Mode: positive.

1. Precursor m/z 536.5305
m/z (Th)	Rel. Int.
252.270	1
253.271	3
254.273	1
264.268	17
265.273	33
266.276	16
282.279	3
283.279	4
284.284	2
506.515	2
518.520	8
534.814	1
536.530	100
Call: Ion formula probably C35H68NO2+. The selected precursor is its M+2 isotope peak. Retention 430 s.

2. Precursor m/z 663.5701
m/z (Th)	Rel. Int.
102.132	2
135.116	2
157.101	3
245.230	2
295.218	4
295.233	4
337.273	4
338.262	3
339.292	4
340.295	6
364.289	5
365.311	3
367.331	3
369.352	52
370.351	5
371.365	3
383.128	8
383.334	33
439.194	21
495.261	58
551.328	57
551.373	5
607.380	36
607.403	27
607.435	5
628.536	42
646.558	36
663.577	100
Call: Ion formula probably C45H75O3+. Retention 471 s.

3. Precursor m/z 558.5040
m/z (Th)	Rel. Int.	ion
285.242	35	C17H33O3+
299.258	5	C18H35O3+
313.273	38	C19H37O3+
369.354	6
397.383	8
523.471	100	C33H63O4+ loss of H2O + NH3
541.480	7	C33H65O5+ loss of NH3
558.510	25	C33H68NO5+ (precursor)
Call: Ion formula probably C33H68NO5+. Retention 443 s.

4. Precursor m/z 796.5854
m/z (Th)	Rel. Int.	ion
184.073	19	C5H15NO4P+
579.532	2	C37H71O4+
580.536	11
779.556	2	C45H80O8P+ loss of NH3
794.020	1
796.581	100	C45H83NO8P+ (precursor)
Call: Ion formula probably C45H83NO8P+. Confidence 0.65. Retention 390 s.

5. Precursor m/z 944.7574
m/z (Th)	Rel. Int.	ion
277.215	5	C18H29O2+
599.502	6	C39H67O4+
613.486	4	C39H65O5+
615.497	31	C39H67O5+
627.460	20	C39H63O6+
629.478	8	C39H65O6+
631.490	6	C39H67O6+
785.590	8	C48H81O8+ loss of C9H21NO
809.623	4
811.642	3
873.689	5	C53H93O9+ loss of C4H9N
891.703	25	C57H95O7+ loss of 2 H2O + NH3
909.714	80	C57H97O8+ loss of H2O + NH3
944.750	100	C57H102NO9+ (precursor)
Call: Ion formula probably C57H102NO9+. Retention 437 s.

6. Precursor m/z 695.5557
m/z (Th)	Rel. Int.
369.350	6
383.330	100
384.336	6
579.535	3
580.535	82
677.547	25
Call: Precursor loses H2O to 677.547. Retention 405 s.

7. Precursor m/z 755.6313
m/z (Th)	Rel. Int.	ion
147.117	4
161.134	4
333.206	6	C20H29O4+
334.208	5
351.217	9	C20H31O5+
352.221	6
369.231	5
369.352	78	C27H45+
370.355	100
614.557	9
702.552	6
720.561	14
738.572	10
Call: Ion formula probably C47H83N2O5+. Another ion of the same compound would help confirm this. Confidence 0.67. Retention 433 s.

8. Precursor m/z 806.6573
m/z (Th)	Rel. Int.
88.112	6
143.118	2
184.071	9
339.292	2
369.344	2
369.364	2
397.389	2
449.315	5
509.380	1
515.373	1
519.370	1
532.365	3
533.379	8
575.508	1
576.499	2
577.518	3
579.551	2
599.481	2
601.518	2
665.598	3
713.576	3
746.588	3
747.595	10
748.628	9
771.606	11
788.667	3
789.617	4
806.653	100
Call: Low-mass fragments fit 88.112 C5H14N+. Retention 457 s.

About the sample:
Organism: Rattus norvegicus
Run details: method: reversed phase LC-QTOF; genotype: low capacity runner; feeding state: Fed; material: plasma; time: 52 weeks of diet; treatment: caloric restriction 40%
Project: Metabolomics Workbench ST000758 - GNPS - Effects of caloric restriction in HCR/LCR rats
